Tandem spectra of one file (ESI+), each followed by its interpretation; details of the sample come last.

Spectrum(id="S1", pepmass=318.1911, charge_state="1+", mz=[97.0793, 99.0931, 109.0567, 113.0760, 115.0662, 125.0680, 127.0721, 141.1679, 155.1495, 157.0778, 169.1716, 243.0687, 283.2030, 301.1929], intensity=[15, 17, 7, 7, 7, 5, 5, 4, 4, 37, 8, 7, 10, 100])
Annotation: Composition C15H28NO6+; not identified further. A better scan would help confirm this. Some main peaks are unassigned, so the spectrum may be mixed. RT = 8.6 min

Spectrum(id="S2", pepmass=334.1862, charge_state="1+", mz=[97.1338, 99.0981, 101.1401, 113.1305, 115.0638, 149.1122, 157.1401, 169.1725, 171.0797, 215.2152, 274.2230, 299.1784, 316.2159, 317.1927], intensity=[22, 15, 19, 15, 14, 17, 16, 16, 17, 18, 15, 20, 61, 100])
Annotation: Composition C15H28NO7+; not identified further. A better scan would help confirm this. RT = 8.7 min

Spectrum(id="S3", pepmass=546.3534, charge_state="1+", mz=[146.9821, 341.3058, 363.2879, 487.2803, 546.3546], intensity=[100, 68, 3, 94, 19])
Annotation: Probably LPC 18:0, C26H54NO7P, as [M+Na]+. Estimated probability 0.74. RT = 8.8 min.
Peaks:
  m/z 146.9821 C2H5NaO4P+
  m/z 341.3058 C21H41O3+
  m/z 487.2803 C23H45NaO7P+
  m/z 546.3546 C26H54NNaO7P+ precursor

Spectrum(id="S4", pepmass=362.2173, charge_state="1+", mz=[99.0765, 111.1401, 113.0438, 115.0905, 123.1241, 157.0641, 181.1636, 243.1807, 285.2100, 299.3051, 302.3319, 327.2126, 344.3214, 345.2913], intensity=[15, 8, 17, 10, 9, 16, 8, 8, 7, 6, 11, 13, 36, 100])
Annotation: Composition C17H32NO7+; not identified further. A better scan would help confirm this. RT = 8.8 min

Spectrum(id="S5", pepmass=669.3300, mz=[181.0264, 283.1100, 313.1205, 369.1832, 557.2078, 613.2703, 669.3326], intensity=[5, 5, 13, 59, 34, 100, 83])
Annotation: Precursor loses C4H8 to 613.2703. Formula candidates: C41H46N2NaO5+, score 0.40. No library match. RT = 8.8 min

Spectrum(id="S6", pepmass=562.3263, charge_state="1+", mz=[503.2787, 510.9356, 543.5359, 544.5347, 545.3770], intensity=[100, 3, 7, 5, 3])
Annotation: Tentatively the lipid LPC 18:0 (C26H54NO7P, [M+K]+). A better scan would help confirm this. Estimated probability 0.53. RT = 9.2 min

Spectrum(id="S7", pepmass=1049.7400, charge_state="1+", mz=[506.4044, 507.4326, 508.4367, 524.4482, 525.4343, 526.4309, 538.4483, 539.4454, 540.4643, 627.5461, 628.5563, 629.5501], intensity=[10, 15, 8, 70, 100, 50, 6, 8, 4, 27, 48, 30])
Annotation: Ion formula probably C52H109N2O14P2+. The selected precursor is its M+2 isotope peak. RT = 9.2 min

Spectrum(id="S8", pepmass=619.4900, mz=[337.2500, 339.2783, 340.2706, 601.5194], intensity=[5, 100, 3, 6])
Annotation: Ion formula probably C36H68NaO6+. A better scan would help confirm this. RT = 9.6 min

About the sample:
Organism: Homo sapiens
Acquired on: LTQ Velos ETD
Method: LC-MS/MS lipidomics, positive mode
Material: blood plasma
Dataset: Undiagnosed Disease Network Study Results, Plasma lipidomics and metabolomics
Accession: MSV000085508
